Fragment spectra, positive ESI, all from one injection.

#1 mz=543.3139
    217.1177 100
    214.1175 32 <C9H16N3O3+>
    143.1175 23 <C7H15N2O+>
    299.2073 21 <C14H27N4O3+>
    157.0962 14 <C7H13N2O2+>
    86.0967 12 <C5H12N+>
    129.1016 11 <C6H13N2O+>
    200.1409 9
    228.1335 8 <C10H18N3O3+>
    115.0873 8 <C5H11N2O+>
    225.1232 8 <C11H17N2O3+>
    147.0750 6
    72.0823 6
    171.0776 5
    288.1766 5
    327.2053 5
    215.1334 5
    169.1328 5 <C9H17N2O+>
    70.0647 5 <C4H8N+>
    218.1190 4
    203.1031 4
    199.1775 4
    153.1016 4 <C8H13N2O+>
    169.0978 4 <C8H13N2O2+>
    201.1226 4 <C9H17N2O3+>
    156.0759 4 <C6H10N3O2+>
    245.0785 4
    177.0533 4 <C10H9O3+>
    213.0871 4
    396.2629 4
    187.0741 4
    199.1057 4
    155.0816 4
    229.1178 4
    230.1161 4
    358.2113 4
Assignment: Ion C24H43N6O8+, likely [M+H]+ of C24H42N6O8; structure open. (p = 0.70). RT = 178 s

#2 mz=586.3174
    203.1020 100
    356.2285 80
    285.1564 50
    443.2605 46
    471.2543 40
    384.2231 36
    143.1170 30 <C7H15N2O+>
    301.1484 30
    116.0695 29 <C5H10NO2+>
    271.1409 27
    171.1119 26 <C8H15N2O2+>
    186.1235 24 <C8H16N3O2+>
    86.0963 23 <C5H12N+>
    282.1799 23 <C14H24N3O3+>
    214.1181 22 <C9H16N3O3+>
    197.1642 21 <C11H21N2O+>
    357.2323 21
    414.2334 20 <C18H32N5O6+>
    354.1785 19 <C15H24N5O5+>
    225.1589 19 <C12H21N2O2+>
    183.1119 17 <C9H15N2O2+>
    228.1333 17 <C10H18N3O3+>
    173.0918 16 <C7H13N2O3+>
    257.1600 15 <C11H21N4O3+>
    372.1879 15 <C15H26N5O6+>
    453.2466 15
    129.1012 15 <C6H13N2O+>
    327.1666 14
    155.0809 14 <C7H11N2O2+>
    283.1360 14
    339.2007 13
    187.1068 13 <C8H15N2O3+>
    338.2204 12 <C16H28N5O3+>
    369.2130 12
    297.1541 12
    425.2439 11
Assignment: Ion C25H44N7O9+, likely [M+H]+ of C25H43N7O9; structure open. (p = 0.76). RT = 178 s

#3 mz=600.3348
    345.1764 100 <C14H25N4O6+>
    171.0769 86 <C7H11N2O3+>
    270.1458 49
    346.1808 27
    242.1492 19 <C11H20N3O3+>
    175.1073 16 <C7H15N2O3+>
    143.0809 15 <C6H11N2O2+>
    157.0959 14 <C7H13N2O2+>
    129.1015 14 <C6H13N2O+>
    173.0934 13
    232.1289 9
    72.0819 9 <C4H10N+>
    70.0655 9 <C4H8N+>
    86.0609 9 <C4H8NO+>
    136.0741 8
    215.1400 8 <C10H19N2O3+>
    230.1124 8
    177.0567 7
    147.0746 7
    255.1515 7
    155.0819 7 <C7H11N2O2+>
    347.1835 6
    427.2351 6
    426.2409 6
    263.1388 6 <C14H19N2O3+>
    130.0950 5
    497.3136 5
    311.1694 5
    398.2358 5
    444.2367 5
    110.0721 5
    243.1508 5
    141.0672 5
    256.1704 5
    197.1280 5 <C10H17N2O2+>
    246.1421 5
Assignment: Ion C26H46N7O9+, likely [M+H]+ of C26H45N7O9; structure open. (p = 0.77). RT = 179 s

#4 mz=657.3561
    345.1748 100
    214.1193 37
    129.1020 34 <C6H13N2O+>
    171.0748 29
    270.1441 26
    157.0957 19
    346.1792 18
    285.1943 17 <C18H25N2O+>
    173.0916 9 <C7H13N2O3+>
    657.3621 8 <precursor>
    177.0549 8 <C10H9O3+>
    70.0652 7 <C4H8N+>
    271.1465 7
    136.0759 7 <C8H10NO+>
    143.0810 7 <C6H11N2O2+>
    115.0882 6
    426.2250 6
    313.1847 6
    242.1466 6 <C6H20N5O5+>
    116.0706 6 <C5H10NO2+>
    215.1236 6
    72.0810 5 <C4H10N+>
    147.0752 5 <C5H11N2O3+>
    175.1120 5 <C12H15O+>
    311.1705 5
    133.0572 5
    129.0639 5
    155.0825 5 <C7H11N2O2+>
    455.2645 5
    153.0978 5
    287.1330 4
    156.0754 4 <C6H10N3O2+>
    263.1286 4
    86.0955 4 <C5H12N+>
    357.2150 4
    582.3349 4
Assignment: Tentative composition C28H49N8O10+. (p = 0.66). RT = 184 s

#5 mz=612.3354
    171.0761 100 <C7H11N2O3+>
    442.2303 93
    270.1446 50
    327.1656 49
    173.0917 40 <C7H13N2O3+>
    242.1503 26 <C11H20N3O3+>
    440.2482 20
    272.1625 19
    299.1692 19
    443.2316 17
    188.1045 15
    328.1700 14
    172.0805 14
    86.0601 13 <C4H8NO+>
    116.0703 13 <C5H10NO2+>
    271.1467 12
    143.1171 11 <C7H15N2O+>
    86.0974 10 <C5H12N+>
    136.0781 9
    329.1789 8
    147.0741 8
    228.0967 7
    189.0891 7
    199.1056 7
    143.0809 7 <C6H11N2O2+>
    444.2369 7
    341.1815 7
    412.2552 7
    129.1012 6 <C6H13N2O+>
    70.0659 6 <C4H8N+>
    469.2867 6
    400.2231 6 <C22H30N3O4+>
    115.0857 6 <C5H11N2O+>
    207.1154 6 <C16H15+>
    424.2169 6
    227.1417 6 <C16H19O+>
Assignment: Tentative composition C27H46N7O9+. (p = 0.69). RT = 186 s

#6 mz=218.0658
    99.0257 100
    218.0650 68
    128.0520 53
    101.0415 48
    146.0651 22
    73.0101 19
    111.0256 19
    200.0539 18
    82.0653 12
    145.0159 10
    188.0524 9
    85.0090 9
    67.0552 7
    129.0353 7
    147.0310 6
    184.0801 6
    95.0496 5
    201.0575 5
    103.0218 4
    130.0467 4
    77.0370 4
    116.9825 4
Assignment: Losses from the precursor: H2O to 200.0539. Tentative formulas, best first: C9H16NOS2+ (score 0.61, explains 77%). Under C9H16NOS2+: main product ions: 200.0539 C9H14NS2+, 184.0801 C9H14NOS+, 129.0353 C6H9OS+, 128.0520 C6H10NS+, 116.9825 C4H5S2+, 111.0256 C6H7S+, 103.0218 C4H7OS+, 101.0415 C5H9S+, 99.0257 C5H7S+, 95.0496 C6H7O+, 85.0090 C4H5S+, 82.0653 C5H8N+, 77.0370 C6H5+, 73.0101 C3H5S+, 67.0552 C5H7+. RT = 187 s

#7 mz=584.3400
    329.1815 100 <C14H25N4O5+>
    155.0815 48 <C7H11N2O2+>
    254.1502 31 <C12H20N3O3+>
    330.1841 18
    226.1553 14 <C11H20N3O2+>
    232.1288 12
    157.0959 11 <C7H13N2O2+>
    175.1064 11 <C7H15N2O3+>
    72.0824 8
    70.0651 8 <C4H8N+>
    156.0810 8 <C11H10N+>
    116.0703 7 <C5H10NO2+>
    173.0932 7
    189.0882 7 <C8H9N6+>
    86.0966 7 <C5H12N+>
    410.2366 6
    127.0863 6 <C6H11N2O+>
    509.3088 6 <C24H41N6O6+>
    120.0799 6 <C8H10N+>
    255.1537 5
    215.1392 5 <C10H19N2O3+>
    256.1636 5
    171.0758 5 <C7H11N2O3+>
    129.1012 5 <C6H13N2O+>
    584.3470 5
    200.1397 5 <C9H18N3O2+>
    147.0746 4
    214.1201 4
    558.0123 4
    481.3144 4
    428.2499 4
    411.2383 4
    382.2419 3
    336.1512 3
    211.1485 3
    331.1837 3
Assignment: Ion C26H46N7O8+, likely [M+H]+ of C26H45N7O8; structure open. Likely class: Polypeptides. (p = 0.87). RT = 187 s.
Chance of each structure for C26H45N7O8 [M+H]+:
CC(C)C(NC(=O)CNC(=O)C1CCCN1C(=O)C(NC(=O)C(NC(=O)CN)C(C)C)C(C)C)C(=O)NCC(=O)O (in silico) (0.15)
something else (0.85)

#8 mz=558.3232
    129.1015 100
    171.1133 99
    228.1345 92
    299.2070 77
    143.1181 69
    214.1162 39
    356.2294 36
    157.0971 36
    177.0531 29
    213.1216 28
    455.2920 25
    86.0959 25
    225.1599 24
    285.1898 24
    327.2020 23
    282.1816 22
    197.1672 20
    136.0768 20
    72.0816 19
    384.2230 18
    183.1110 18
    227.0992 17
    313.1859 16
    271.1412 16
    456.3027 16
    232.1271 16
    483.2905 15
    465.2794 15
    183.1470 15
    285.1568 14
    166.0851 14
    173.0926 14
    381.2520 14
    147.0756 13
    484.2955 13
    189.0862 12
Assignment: Losses from the precursor: C2H5NO2 to 483.2905. By mass alone: 86.0959 C5H12N+, 72.0816 C4H10N+. RT = 188 s

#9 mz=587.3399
    185.1643 100 <C10H21N2O+>
    244.0927 69 <C9H14N3O5+>
    86.0968 43 <C5H12N+>
    102.0547 32 <C4H8NO2+>
    243.1337 29
    213.1576 28
    375.1864 25 <C15H27N4O7+>
    115.0504 25 <C4H7N2O2+>
    187.0702 25 <C7H11N2O4+>
    157.0957 23 <C7H13N2O2+>
    343.1609 19 <C14H23N4O6+>
    357.1760 19 <C15H25N4O6+>
    214.1179 18 <C9H16N3O3+>
    155.0809 16 <C7H11N2O2+>
    129.1018 16 <C6H13N2O+>
    456.2424 16 <C20H34N5O7+>
    189.0859 16 <C7H13N2O4+>
    329.1817 16
    173.0901 15
    474.2552 15
    270.1808 14 <C13H24N3O3+>
    136.0755 13 <C8H10NO+>
    132.1018 13 <C6H14NO2+>
    330.1853 13 <C11H28N3O8+>
    245.0965 12
    197.1292 12 <C10H17N2O2+>
    70.0666 12
    214.1620 12
    187.1413 11
    587.3335 11 <precursor>
    261.1452 11
    159.0758 11 <C6H11N2O3+>
    229.1188 11
    315.1635 10
    186.1642 9
    120.0804 9 <C8H10N+>
Assignment: Ion C26H47N6O9+, likely [M+H]+ of C26H46N6O9; structure open. A better scan would help confirm this. (p = 0.92). RT = 189 s

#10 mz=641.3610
    329.1807 100
    214.1178 22 <C9H16N3O3+>
    155.0809 21 <C7H11N2O2+>
    254.1492 17 <C12H20N3O3+>
    330.1840 17
    285.1911 17 <C13H25N4O3+>
    129.1015 16 <C6H13N2O+>
    157.0965 14 <C7H13N2O2+>
    313.1862 9
    641.3597 8 <precursor>
    175.1070 7 <C7H15N2O3+>
    226.1538 6 <C11H20N3O2+>
    566.3295 5 <C26H44N7O7+>
    311.1695 4
    232.1288 4
    286.1935 4
    382.2434 3
Assignment: [M+H]+ of C28H48N8O9; a weak lead is CC(C)C(NC(=O)CN)C(=O)NCC(=O)NC(C(=O)N1CCCC1C(=O)NCC(=O)NC(C(=O)NCC(=O)O)C(C)C)C(C)C or something close to it. Likely class: Polypeptides. (p = 0.60). RT = 190 s.
Chance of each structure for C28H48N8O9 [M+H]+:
CC(C)C(NC(=O)CN)C(=O)NCC(=O)NC(C(=O)N1CCCC1C(=O)NCC(=O)NC(C(=O)NCC(=O)O)C(C)C)C(C)C (0.60)
something else (0.40)

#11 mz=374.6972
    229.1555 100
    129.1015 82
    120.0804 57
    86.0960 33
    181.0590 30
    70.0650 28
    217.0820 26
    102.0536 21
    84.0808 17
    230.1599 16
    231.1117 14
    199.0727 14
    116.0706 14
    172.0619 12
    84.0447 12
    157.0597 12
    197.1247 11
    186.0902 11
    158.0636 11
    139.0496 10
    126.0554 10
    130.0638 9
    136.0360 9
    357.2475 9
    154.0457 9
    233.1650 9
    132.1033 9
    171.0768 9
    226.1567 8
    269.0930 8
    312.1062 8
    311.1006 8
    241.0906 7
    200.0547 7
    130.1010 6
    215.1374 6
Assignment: By mass alone: 120.0804 C8H10N+, 116.0706 C5H10NO2+, 102.0536 C4H8NO2+, 86.0960 C5H12N+, 84.0808 C5H10N+, 84.0447 C4H6NO+, 70.0650 C4H8N+. RT = 194 s

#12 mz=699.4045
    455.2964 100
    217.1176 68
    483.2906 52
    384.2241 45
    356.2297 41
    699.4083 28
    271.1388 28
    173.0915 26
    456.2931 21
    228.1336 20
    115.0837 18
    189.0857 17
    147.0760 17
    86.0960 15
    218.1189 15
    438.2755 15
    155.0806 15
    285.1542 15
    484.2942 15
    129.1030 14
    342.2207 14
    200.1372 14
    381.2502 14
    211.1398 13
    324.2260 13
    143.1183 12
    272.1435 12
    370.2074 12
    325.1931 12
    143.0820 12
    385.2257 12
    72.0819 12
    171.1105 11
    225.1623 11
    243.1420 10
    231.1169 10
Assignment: By mass alone: 129.1030 C6H13N2O+, 86.0960 C5H12N+, 72.0819 C4H10N+. RT = 196 s

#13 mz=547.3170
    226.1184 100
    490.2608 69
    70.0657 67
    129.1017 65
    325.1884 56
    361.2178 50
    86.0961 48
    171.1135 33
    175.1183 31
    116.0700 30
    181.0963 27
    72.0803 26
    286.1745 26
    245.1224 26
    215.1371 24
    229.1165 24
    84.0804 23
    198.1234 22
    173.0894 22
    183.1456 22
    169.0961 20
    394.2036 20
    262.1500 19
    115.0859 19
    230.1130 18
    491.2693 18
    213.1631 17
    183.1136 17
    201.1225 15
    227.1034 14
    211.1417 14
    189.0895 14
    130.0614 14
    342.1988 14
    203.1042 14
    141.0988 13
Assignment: By mass alone: 116.0700 C5H10NO2+, 115.0859 C5H11N2O+, 86.0961 C5H12N+, 84.0804 C5H10N+, 72.0803 C4H10N+, 70.0657 C4H8N+. RT = 200 s

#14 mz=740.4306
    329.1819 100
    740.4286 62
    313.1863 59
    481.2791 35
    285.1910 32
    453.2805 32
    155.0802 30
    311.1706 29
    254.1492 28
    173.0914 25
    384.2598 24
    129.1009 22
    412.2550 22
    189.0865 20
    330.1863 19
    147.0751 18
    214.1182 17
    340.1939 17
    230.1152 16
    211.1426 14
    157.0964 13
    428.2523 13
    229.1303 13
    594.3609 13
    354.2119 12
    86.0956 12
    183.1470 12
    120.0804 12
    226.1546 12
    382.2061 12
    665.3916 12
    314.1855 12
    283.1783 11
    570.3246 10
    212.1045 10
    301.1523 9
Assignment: By mass alone: 147.0751 C5H11N2O3+, 120.0804 C8H10N+, 86.0956 C5H12N+. RT = 202 s

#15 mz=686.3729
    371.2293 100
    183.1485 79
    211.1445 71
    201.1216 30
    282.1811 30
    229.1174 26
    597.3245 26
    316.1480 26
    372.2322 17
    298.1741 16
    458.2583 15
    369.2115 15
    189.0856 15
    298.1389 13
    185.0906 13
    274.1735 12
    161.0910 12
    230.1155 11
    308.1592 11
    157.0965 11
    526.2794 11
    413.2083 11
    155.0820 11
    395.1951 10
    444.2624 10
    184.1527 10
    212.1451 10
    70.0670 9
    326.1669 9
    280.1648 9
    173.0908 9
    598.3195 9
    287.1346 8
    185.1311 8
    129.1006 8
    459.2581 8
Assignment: By mass alone: 161.0910 C6H13N2O3+. RT = 202 s

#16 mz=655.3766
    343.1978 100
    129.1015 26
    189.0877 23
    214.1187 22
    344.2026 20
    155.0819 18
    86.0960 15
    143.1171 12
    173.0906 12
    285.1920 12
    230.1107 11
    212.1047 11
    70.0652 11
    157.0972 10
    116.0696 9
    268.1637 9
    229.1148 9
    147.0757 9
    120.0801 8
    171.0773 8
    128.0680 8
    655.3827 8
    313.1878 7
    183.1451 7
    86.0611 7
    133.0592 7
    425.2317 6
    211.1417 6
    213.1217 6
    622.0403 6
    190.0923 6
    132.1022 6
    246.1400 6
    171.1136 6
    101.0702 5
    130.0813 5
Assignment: By mass alone: 116.0696 C5H10NO2+, 101.0702 C4H9N2O+, 86.0960 C5H12N+, 86.0611 C4H8NO+, 70.0652 C4H8N+. RT = 205 s

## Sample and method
Species: Acinonyx jubatus
Acquired on: maXis
Health: healthy
Material: feces
Dataset: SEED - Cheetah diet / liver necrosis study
